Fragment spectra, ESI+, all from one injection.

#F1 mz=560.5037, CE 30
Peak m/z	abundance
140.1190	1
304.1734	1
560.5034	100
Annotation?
Ion formula C34H67NNaO3+; adduct and structure open. This ion alone may not settle the call. Retention 343 s.

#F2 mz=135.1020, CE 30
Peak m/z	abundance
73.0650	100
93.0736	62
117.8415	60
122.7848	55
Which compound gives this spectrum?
C6H15O3+; most likely C6H14O3 as [M+H]+. No structure assigned. Much of the strong signal is not assigned to this ion. Retention 346 s.

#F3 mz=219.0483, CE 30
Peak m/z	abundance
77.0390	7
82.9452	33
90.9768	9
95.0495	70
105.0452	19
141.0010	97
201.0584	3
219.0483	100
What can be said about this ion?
[M+H]+ of C12H10O2S, probably Diphenylsulfone, O=S(=O)(c1ccccc1)c1ccccc1. Retention 348 s.
Chance of each structure for C12H10O2S [M+H]+: 87% Diphenylsulfone, O=S(=O)(c1ccccc1)c1ccccc1; 13% something else
Peaks: m/z 219.0483 C12H11O2S+ precursor; m/z 141.0010 C6H5O2S+ from *S(=O)(=O)c1ccccc1; m/z 95.0495 C6H7O+; m/z 77.0390 C6H5+ phenyl

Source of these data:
Organism or sample type: Homo sapiens
Instrument: Thermo Q Exactive Plus Orbitrap
Material: jejunum lumen supernatant
Time: time point 13
Method: CSH, positive mode
Sample metadata: factor: Time point 13
Data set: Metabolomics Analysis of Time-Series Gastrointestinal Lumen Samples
